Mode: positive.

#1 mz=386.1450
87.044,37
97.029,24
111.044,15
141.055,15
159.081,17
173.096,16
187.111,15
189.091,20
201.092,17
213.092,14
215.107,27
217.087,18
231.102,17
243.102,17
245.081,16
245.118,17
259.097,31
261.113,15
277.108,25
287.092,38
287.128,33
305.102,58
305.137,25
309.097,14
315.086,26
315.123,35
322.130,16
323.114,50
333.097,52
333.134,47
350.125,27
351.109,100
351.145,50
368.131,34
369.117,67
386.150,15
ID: Fragments with one fitting formula: 141.055 C7H9O3+, 111.044 C6H7O2+, 97.029 C5H5O2+, 87.044 C4H7O2+. Formula: undetermined. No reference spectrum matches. RT 3.0 min.

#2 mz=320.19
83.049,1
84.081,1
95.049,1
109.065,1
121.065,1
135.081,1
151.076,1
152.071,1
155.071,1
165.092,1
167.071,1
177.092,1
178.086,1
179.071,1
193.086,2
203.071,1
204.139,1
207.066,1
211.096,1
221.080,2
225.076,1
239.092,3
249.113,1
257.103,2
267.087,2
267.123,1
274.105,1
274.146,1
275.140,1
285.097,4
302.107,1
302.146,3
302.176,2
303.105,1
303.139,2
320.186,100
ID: Fragments with one fitting formula: 109.065 C7H9O+, 95.049 C6H7O+, 84.081 C5H10N+, 83.049 C5H7O+. Commonly read as 84.081 (lysine or pipecolate immonium), though other structures fit. Formula: undetermined. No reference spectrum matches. RT 3.0 min.

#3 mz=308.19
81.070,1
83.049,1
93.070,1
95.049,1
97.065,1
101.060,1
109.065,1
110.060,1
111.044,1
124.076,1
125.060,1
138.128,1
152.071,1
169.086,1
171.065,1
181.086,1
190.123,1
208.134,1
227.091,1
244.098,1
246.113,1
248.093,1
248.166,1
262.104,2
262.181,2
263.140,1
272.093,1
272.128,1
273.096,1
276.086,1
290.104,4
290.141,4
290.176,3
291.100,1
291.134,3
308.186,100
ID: Fragments with one fitting formula: 138.128 C9H16N+, 101.060 C5H9O2+, 97.065 C6H9O+, 95.049 C6H7O+, 93.070 C7H9+, 83.049 C5H7O+, 81.070 C6H9+. Formula: undetermined. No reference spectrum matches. RT 3.0 min.

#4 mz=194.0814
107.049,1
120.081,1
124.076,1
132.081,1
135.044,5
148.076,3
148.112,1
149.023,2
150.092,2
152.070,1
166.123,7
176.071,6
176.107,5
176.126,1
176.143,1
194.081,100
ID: Fragments with one fitting formula: 150.092 C9H12NO+, 132.081 C9H10N+, 124.076 C7H10NO+, 120.081 C8H10N+, 107.049 C7H7O+. Formula: undetermined. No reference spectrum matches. RT 3.1 min.

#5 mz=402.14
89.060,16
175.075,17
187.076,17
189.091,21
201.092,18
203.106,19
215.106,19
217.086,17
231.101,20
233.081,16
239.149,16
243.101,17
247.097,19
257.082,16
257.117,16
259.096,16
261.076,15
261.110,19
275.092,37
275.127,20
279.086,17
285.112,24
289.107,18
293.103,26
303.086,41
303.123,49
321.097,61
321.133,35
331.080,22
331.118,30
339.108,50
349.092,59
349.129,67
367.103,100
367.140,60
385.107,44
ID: Fragments with one fitting formula: 89.060 C4H9O2+. Commonly read as 89.060 (polyethylene glycol unit), though other structures fit. Formula: undetermined. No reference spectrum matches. RT 3.1 min.

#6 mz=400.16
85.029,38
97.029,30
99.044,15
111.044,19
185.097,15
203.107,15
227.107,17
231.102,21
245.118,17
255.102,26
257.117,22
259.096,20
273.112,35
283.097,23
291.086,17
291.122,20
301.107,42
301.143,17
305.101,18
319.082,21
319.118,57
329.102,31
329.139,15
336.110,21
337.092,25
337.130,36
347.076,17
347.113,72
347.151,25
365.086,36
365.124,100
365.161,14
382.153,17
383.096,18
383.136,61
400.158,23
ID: Fragments with one fitting formula: 111.044 C6H7O2+, 99.044 C5H7O2+, 97.029 C5H5O2+, 85.029 C4H5O2+. Formula: undetermined. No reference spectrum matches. RT 3.1 min.

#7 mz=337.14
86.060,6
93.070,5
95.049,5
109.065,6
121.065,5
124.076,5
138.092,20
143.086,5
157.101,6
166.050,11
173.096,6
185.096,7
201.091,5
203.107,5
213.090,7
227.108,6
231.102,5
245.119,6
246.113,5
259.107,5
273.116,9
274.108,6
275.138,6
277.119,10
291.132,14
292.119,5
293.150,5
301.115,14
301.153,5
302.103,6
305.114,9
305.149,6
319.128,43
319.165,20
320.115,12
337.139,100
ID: Fragments with one fitting formula: 157.101 C12H13+, 143.086 C11H11+, 138.092 C8H12NO+, 124.076 C7H10NO+, 121.065 C8H9O+, 109.065 C7H9O+, 95.049 C6H7O+, 93.070 C7H9+, 86.060 C4H8NO+. Formula: undetermined. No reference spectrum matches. RT 3.1 min.

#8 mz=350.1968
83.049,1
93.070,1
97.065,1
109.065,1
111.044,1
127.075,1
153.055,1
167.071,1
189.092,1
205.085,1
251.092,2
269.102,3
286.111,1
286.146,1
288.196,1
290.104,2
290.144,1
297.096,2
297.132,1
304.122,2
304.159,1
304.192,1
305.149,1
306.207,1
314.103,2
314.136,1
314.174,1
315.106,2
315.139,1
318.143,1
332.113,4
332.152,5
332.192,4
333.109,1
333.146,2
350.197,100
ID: Fragments with one fitting formula: 153.055 C8H9O3+, 127.075 C7H11O2+, 111.044 C6H7O2+, 109.065 C7H9O+, 97.065 C6H9O+, 93.070 C7H9+, 83.049 C5H7O+. Formula: undetermined. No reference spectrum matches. RT 3.1 min.

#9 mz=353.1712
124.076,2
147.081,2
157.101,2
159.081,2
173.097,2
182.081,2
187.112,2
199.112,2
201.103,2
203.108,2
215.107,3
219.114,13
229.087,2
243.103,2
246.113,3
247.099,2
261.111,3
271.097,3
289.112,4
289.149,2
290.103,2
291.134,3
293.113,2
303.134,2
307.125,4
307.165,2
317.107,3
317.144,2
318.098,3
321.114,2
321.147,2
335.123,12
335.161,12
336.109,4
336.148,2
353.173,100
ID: Fragments with one fitting formula: 157.101 C12H13+, 124.076 C7H10NO+. Formula: undetermined. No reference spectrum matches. RT 3.1 min.

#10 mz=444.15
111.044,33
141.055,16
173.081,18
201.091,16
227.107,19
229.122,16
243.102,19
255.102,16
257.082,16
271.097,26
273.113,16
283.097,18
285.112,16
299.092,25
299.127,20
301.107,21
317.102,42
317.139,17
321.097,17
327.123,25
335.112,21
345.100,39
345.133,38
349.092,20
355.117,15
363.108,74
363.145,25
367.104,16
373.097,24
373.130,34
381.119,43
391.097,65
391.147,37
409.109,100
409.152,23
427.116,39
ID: Fragments with one fitting formula: 173.081 C8H13O4+, 141.055 C7H9O3+, 111.044 C6H7O2+. Formula: undetermined. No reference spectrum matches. RT 3.1 min.

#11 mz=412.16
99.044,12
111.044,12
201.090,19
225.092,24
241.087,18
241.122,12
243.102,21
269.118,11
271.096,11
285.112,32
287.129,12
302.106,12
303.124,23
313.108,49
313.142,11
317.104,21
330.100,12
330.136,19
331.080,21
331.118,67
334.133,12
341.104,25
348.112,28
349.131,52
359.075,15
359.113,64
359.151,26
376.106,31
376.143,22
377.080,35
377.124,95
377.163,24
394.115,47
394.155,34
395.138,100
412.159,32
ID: Fragments with one fitting formula: 111.044 C6H7O2+, 99.044 C5H7O2+. Formula: undetermined. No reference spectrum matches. RT 3.1 min.

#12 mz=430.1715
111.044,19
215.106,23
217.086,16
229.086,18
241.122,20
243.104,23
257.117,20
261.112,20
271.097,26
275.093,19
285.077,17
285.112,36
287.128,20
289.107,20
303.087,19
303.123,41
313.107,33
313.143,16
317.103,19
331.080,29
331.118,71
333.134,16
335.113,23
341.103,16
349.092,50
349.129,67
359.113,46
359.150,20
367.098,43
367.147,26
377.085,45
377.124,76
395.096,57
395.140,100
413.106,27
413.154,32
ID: Fragments with one fitting formula: 111.044 C6H7O2+. Formula: undetermined. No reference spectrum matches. RT 3.1 min.

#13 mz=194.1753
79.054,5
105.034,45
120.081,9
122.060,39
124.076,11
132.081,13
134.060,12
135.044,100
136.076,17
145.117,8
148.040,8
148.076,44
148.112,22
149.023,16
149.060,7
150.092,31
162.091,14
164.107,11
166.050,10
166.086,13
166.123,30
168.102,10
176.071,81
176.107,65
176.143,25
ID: Formula: undetermined. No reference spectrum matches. RT 3.1 min.

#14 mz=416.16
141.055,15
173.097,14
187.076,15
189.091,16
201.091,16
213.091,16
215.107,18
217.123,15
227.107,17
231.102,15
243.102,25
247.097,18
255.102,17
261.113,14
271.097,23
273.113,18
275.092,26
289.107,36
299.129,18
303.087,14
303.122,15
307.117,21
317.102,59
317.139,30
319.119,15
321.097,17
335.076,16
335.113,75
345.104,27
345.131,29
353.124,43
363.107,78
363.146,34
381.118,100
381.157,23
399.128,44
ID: Fragments with one fitting formula: 141.055 C7H9O3+. Formula: undetermined. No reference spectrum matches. RT 3.2 min.

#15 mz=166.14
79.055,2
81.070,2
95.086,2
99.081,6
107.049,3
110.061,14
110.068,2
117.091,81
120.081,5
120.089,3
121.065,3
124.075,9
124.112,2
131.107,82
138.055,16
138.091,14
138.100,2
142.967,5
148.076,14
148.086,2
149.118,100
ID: Formula: undetermined. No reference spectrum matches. RT 3.2 min.

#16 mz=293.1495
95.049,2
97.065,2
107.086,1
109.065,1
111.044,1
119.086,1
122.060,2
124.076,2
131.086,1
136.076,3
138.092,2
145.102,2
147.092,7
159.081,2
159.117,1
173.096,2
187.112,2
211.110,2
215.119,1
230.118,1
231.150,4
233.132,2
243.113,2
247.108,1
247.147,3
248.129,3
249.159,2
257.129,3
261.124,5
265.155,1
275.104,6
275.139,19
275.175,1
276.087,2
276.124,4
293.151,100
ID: Fragments with one fitting formula: 159.117 C12H15+, 147.092 C9H11N2+, 145.102 C11H13+, 138.092 C8H12NO+, 136.076 C8H10NO+, 131.086 C10H11+, 124.076 C7H10NO+, 119.086 C9H11+, 111.044 C6H7O2+, 109.065 C7H9O+, 107.086 C8H11+, 97.065 C6H9O+, 95.049 C6H7O+. Formula: undetermined. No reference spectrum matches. RT 3.2 min.

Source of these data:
Source given for the study: environmental samples
Instrument: Q Exactive
Run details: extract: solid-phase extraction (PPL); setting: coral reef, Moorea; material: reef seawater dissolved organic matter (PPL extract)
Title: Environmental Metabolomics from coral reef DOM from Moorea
